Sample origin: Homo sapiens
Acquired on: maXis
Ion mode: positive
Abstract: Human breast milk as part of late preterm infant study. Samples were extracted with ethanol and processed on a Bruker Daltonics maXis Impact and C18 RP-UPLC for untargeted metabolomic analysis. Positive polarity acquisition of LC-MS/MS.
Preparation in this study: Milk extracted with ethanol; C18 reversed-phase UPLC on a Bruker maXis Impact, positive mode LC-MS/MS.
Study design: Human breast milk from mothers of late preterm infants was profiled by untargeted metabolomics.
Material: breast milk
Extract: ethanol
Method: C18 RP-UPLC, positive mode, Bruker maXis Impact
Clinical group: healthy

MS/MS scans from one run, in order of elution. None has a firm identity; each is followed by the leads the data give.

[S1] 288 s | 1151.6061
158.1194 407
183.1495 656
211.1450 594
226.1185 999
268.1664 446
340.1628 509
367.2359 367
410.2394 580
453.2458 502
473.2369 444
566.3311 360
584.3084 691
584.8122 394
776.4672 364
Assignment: No confident match or formula.

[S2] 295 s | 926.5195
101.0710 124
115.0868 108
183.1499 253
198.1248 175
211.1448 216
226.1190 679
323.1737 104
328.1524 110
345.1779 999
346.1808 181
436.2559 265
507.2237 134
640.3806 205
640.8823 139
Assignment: Small ions: 115.0868 C5H11N2O+, 101.0710 C4H9N2O+.

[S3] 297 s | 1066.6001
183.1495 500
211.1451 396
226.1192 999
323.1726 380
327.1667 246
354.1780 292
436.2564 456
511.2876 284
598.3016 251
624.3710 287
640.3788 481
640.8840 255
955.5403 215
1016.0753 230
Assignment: No confident match or formula.

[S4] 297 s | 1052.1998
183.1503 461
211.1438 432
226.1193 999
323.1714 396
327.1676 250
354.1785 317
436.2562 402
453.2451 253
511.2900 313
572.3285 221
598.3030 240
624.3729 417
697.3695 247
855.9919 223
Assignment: No annotation.

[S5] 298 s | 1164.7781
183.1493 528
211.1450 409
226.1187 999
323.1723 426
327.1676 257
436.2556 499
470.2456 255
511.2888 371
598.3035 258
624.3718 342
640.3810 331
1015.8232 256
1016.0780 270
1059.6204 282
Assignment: Ion C56H102N13O13+, likely [M+NH4]+ of C56H98N12O13; structure open.
Peak assignments: 211.1450: C11H19N2O2+

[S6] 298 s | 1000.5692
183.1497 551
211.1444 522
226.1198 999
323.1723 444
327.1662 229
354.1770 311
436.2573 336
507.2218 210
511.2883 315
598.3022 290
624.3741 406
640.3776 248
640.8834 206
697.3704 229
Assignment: Tentative composition C44H78N11O15+.
Peak assignments: 697.3704: C22H53N10O15+; 211.1444: C11H19N2O2+

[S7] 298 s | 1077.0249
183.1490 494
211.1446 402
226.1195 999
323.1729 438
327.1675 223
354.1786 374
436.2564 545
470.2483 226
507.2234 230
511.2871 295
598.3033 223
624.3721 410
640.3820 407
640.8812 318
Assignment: Unknown.

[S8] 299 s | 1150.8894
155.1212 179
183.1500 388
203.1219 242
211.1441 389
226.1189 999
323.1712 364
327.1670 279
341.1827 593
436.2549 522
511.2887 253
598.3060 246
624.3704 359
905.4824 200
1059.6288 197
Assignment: Not annotated.

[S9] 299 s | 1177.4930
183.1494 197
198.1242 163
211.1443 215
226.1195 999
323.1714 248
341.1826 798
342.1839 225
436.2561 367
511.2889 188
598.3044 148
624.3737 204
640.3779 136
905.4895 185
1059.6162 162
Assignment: Not annotated.

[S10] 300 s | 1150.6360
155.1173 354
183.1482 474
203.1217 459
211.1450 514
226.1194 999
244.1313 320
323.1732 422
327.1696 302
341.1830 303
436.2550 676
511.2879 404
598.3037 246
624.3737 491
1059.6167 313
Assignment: Not annotated.

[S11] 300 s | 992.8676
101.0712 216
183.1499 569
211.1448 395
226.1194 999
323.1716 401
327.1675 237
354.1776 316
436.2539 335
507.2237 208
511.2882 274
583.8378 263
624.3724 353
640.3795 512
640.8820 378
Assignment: Tentative composition C64H114NO6+. Some main peaks are unassigned, so the spectrum may be mixed.

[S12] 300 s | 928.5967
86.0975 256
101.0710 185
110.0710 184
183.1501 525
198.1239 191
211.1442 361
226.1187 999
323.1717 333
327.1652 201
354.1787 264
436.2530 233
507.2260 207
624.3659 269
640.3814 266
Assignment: Small ions: 110.0710 C5H8N3+, 101.0710 C4H9N2O+.

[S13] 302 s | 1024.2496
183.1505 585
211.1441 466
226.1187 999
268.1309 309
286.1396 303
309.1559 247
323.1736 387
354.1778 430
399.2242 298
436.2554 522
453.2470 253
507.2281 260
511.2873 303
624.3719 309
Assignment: No confident match or formula.

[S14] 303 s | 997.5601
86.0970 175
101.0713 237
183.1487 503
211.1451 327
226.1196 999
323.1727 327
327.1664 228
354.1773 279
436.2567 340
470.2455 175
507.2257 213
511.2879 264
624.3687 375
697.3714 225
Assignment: Small ions: 101.0713 C4H9N2O+, 86.0970 C5H12N+.

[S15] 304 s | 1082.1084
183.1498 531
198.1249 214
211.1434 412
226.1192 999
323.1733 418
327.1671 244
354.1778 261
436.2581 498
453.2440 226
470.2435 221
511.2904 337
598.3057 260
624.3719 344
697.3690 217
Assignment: No annotation.

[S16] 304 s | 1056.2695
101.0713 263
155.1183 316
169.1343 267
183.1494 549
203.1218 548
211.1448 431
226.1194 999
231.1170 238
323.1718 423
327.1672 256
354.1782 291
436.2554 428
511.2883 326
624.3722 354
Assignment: Small ions: 169.1343 C9H17N2O+, 155.1183 C8H15N2O+, 101.0713 C4H9N2O+.

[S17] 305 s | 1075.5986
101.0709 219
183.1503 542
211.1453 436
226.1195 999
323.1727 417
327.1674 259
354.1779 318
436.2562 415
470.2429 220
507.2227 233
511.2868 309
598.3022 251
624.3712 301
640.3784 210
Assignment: Small ions: 101.0709 C4H9N2O+.

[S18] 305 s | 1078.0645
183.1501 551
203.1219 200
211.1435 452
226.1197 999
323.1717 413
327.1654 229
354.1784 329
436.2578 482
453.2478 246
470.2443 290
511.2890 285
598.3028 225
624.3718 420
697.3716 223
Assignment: No annotation.

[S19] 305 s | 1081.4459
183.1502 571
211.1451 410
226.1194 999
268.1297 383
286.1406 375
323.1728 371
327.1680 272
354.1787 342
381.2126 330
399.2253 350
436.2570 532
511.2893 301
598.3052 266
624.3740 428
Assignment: Not annotated.

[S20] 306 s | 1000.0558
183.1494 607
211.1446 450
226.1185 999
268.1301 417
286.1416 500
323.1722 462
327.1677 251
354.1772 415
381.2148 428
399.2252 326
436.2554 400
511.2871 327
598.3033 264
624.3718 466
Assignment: No confident match or formula.

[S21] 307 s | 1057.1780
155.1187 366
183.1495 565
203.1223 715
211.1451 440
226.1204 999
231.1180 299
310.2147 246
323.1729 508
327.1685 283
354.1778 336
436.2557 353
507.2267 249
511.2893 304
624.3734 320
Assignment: Small ions: 155.1187 C8H15N2O+.

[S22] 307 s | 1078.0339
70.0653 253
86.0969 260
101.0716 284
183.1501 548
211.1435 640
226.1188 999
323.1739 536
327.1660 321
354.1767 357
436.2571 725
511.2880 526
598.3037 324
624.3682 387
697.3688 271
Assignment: Small ions: 101.0716 C4H9N2O+, 86.0969 C5H12N+, 70.0653 C4H8N+.

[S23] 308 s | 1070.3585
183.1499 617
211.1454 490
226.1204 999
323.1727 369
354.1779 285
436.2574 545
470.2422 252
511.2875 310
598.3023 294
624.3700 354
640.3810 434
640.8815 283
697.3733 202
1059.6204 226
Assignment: No annotation.

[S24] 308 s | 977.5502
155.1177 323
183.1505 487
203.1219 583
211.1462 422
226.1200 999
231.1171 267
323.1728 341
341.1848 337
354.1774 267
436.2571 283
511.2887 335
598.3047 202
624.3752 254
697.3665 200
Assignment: Unknown.

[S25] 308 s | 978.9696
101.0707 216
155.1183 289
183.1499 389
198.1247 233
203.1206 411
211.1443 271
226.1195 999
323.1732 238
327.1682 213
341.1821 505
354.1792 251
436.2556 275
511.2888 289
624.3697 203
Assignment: Small ions: 155.1183 C8H15N2O+, 101.0707 C4H9N2O+.

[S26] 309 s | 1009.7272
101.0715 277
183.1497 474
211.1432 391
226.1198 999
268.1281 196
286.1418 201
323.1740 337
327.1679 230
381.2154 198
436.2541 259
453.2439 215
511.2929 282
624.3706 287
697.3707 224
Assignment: Small ions: 101.0715 C4H9N2O+.

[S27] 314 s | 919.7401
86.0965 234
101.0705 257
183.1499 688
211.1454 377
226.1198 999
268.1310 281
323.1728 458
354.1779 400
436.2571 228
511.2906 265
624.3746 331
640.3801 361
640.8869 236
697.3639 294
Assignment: Small ions: 101.0705 C4H9N2O+, 86.0965 C5H12N+.

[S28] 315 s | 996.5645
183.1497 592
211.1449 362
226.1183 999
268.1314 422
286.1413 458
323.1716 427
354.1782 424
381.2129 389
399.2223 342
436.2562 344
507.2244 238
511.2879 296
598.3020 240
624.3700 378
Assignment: Not annotated.

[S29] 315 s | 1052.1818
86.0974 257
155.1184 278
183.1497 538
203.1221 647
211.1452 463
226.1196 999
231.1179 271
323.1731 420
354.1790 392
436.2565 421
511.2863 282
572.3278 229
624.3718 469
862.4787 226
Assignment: Small ions: 155.1184 C8H15N2O+.
